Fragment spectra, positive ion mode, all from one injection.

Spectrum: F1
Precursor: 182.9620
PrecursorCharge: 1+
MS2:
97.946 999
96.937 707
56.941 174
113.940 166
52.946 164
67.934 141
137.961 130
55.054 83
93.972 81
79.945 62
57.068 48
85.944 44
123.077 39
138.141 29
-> Reads as inorganic or metal-containing ion. Elutes at 14.0 min.

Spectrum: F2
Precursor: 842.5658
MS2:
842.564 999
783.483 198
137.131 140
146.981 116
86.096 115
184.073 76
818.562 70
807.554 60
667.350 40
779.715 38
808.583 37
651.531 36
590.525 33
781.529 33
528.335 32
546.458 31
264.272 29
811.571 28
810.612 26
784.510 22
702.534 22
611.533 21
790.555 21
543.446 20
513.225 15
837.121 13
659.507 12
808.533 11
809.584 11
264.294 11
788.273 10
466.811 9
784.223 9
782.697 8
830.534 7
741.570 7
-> Tentative composition C47H82NNaO8P+. Class: Glycerophospholipids. Elutes at 14.0 min.

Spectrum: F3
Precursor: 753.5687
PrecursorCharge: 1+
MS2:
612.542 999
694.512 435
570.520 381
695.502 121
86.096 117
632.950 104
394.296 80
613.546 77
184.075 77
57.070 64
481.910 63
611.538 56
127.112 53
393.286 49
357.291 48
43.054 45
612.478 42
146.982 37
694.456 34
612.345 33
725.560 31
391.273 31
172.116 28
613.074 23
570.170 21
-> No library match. Formula: undetermined. Fragments with one fitting formula: 86.096 C5H12N+, 57.070 C4H9+. Elutes at 14.0 min.

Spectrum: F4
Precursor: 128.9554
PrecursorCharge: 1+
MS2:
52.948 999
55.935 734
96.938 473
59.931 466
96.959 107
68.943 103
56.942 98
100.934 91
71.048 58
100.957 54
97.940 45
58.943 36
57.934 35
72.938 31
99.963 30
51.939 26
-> Reads as inorganic or metal-containing ion. Elutes at 14.1 min.

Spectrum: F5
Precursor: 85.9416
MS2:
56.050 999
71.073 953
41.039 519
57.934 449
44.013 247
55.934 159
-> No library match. Formula: undetermined. Elutes at 14.1 min.

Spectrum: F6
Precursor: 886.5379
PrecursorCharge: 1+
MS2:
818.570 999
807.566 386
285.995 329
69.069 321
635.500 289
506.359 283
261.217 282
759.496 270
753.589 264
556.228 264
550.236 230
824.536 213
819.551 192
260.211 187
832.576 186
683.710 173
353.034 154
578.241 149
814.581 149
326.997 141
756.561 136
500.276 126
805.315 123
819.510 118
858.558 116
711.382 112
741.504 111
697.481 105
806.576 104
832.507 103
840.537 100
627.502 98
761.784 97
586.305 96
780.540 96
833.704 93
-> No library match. Formula: undetermined. Precursor loses 3 H2O to 832.507. Fragments with one fitting formula: 69.069 C5H9+. Elutes at 14.2 min.

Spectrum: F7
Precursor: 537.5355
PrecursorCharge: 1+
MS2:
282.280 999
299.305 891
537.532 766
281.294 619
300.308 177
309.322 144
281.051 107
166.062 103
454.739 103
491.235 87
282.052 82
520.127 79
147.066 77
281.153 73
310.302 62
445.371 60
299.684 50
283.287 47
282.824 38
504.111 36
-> Tentative composition C34H69N2O2+. This spectrum alone may not be enough to confirm it. Elutes at 14.2 min.
Possible structures for C34H68N2O2 [M+H]+ (probability): N-[2-(hexadecanoylamino)ethyl]hexadecanamide, CCCCCCCCCCCCCCCC(=O)NCCNC(=O)CCCCCCCCCCCCCCC 0.42 | other 0.58

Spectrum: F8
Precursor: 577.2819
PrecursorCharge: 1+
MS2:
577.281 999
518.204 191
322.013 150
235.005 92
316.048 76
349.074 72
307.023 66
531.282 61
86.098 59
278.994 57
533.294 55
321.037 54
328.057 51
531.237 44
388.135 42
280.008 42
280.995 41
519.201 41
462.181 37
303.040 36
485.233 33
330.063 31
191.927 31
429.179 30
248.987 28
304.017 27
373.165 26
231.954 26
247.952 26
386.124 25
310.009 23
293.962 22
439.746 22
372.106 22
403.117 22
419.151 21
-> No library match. Formula: undetermined. Precursor loses CO2 to 533.294, C2H6O to 531.237. Elutes at 14.2 min.

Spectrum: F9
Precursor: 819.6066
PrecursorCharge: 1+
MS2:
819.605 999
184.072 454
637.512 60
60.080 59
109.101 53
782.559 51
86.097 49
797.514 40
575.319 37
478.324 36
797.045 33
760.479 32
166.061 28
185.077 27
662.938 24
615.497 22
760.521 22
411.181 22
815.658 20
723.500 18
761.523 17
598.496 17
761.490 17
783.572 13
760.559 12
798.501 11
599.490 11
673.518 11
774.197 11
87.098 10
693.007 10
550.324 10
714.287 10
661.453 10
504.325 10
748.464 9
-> Tentatively the lipid PC O-40:7 (C48H84NO7P, [M+H]+). The selected precursor is its M+1 isotope peak. Elutes at 14.3 min.

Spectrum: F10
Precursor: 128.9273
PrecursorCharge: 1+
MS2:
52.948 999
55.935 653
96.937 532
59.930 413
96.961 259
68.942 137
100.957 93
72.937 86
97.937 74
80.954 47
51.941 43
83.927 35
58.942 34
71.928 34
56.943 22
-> Reads as inorganic or metal-containing ion. Elutes at 14.4 min.

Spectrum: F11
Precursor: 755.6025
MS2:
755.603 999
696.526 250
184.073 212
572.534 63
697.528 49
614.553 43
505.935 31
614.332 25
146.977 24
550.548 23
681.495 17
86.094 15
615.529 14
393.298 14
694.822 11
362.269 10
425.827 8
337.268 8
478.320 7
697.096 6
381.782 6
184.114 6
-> Ion C41H85N2NaO6P+, likely [M+Na]+ of C41H85N2O6P; structure open. Elutes at 14.4 min.

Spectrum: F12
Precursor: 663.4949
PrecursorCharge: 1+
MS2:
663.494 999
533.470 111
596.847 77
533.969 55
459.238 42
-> Tentative composition C41H68NaO5+. Another ion of the same compound would help confirm this. Elutes at 14.5 min.

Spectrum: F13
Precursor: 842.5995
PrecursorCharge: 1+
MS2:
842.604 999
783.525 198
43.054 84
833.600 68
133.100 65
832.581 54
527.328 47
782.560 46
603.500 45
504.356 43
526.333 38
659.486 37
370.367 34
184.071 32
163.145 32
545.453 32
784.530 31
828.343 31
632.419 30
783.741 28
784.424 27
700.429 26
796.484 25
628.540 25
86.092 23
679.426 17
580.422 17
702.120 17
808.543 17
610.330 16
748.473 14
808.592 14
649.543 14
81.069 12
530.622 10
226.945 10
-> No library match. Formula: undetermined. Precursor loses C3H9N to 783.525. Fragments with one fitting formula: 81.069 C6H9+, 43.054 C3H7+. Elutes at 14.5 min.

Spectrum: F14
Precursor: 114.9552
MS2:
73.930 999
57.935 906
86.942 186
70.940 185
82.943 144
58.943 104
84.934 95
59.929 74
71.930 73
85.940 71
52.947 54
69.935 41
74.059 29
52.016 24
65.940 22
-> Reads as inorganic or metal-containing ion. Elutes at 14.7 min.

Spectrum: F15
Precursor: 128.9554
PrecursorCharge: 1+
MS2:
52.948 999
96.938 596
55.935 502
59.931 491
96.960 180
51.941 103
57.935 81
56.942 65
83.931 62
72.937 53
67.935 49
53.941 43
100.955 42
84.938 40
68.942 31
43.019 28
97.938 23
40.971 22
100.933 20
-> Reads as inorganic or metal-containing ion. Elutes at 14.7 min.

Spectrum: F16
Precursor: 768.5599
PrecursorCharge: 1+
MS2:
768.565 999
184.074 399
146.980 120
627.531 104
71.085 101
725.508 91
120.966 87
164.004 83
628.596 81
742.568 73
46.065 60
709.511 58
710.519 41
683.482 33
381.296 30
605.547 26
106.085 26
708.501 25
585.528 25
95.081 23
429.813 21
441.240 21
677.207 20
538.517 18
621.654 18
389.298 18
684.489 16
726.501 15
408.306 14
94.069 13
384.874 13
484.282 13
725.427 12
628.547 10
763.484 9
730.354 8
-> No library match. Formula: undetermined. Fragments with one fitting formula: 106.085 C4H12NO2+, 71.085 C5H11+, 46.065 C2H8N+. Elutes at 14.8 min.

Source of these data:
Sample origin: Homo sapiens
Instrument: 6545 Q-TOF LC/MS
Sample: dose: 5 uL injection; method: reversed-phase LC
Title: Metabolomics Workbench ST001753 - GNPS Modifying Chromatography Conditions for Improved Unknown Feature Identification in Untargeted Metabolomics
